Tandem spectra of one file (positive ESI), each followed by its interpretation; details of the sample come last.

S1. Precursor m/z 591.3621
89.060	16	C4H9O2+ (*CCOCCO)
133.086	34	C6H13O3+ (*CCOCCOCCO)
177.111	20	C8H17O4+ (*CCOCCOCCOCCO)
197.088	5
221.146	11
265.166	6	C12H25O6+ (*CCOCCOCCOCCOCCOCCO)
267.164	7
283.176	13	C12H27O7+ (*OCCOCCOCCOCCOCCOCCO)
307.151	8
309.197	14
353.223	7
445.191	7
485.301	6
591.359	100	precursor
Which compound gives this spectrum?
Likely HO-PEG13-OH, OCCOCCOCCOCCOCCOCCOCCOCCOCCOCCOCCOCCOCCO (C26H54O14, [M+H]+). Likely class: Organooxygen compounds. A better scan would help confirm this. Retention 2.9 min.
Structure candidates for C26H54O14 [M+H]+, most likely first: 80% HO-PEG13-OH, OCCOCCOCCOCCOCCOCCOCCOCCOCCOCCOCCOCCOCCO; 20% not listed

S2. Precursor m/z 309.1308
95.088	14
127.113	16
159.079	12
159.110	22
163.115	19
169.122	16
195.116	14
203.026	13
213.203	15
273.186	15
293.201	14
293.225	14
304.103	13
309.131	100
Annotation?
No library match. Formula: undetermined. By mass alone: 127.113 C8H15O+. Retention 4.6 min.

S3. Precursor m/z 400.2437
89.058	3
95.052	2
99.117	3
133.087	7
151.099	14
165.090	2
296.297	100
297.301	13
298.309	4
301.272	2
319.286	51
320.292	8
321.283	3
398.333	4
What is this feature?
Tentative composition C18H39O7S+. What was isolated is the M+1 isotope of that ion. Retention 5.9 min.

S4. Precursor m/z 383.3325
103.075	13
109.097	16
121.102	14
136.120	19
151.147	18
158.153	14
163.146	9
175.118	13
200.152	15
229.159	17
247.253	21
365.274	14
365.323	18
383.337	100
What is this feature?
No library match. Formula: undetermined. Losses from the precursor: H2O to 365.323. By mass alone: 121.102 C9H13+. Retention 9.2 min.

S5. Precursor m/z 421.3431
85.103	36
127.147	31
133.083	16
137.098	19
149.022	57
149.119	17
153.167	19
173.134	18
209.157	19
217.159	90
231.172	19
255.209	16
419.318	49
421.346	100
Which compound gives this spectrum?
Tentative composition C30H45O+. A better scan would help confirm this. Some main peaks are unassigned, so the spectrum may be mixed. Retention 8.7 min.

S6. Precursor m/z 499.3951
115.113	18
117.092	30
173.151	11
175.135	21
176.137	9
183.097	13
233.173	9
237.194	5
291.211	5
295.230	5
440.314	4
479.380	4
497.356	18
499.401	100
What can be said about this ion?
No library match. Formula: undetermined. Retention 8.3 min.

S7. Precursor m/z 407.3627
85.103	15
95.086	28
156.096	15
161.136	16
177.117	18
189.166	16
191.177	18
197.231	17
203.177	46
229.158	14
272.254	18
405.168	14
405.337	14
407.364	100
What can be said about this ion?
Tentative composition C30H47+. A better scan would help confirm this. Some main peaks are unassigned, so the spectrum may be mixed. Retention 8.8 min.

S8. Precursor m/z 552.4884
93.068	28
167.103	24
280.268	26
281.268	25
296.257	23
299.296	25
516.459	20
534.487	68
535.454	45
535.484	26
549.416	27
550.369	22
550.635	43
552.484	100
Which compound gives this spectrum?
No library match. Formula: undetermined. Retention 8.6 min.

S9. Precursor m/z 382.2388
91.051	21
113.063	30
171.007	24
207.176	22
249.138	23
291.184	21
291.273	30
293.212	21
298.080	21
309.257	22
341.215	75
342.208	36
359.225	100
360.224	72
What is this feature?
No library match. Formula: undetermined. Retention 6.4 min.

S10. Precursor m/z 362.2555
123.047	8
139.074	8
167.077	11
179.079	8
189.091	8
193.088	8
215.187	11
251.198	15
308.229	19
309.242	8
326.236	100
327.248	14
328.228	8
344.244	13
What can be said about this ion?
Composition C18H36NO6+; not identified further. A better scan would help confirm this. Retention 3.2 min.

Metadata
Sample origin: Homo sapiens
Mass spectrometer: maXis
Preparation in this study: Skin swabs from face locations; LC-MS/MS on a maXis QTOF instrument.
Time: day 14, 24 hours after use
Treatment: Colgate facial cleanser
Material: facial skin swab
Data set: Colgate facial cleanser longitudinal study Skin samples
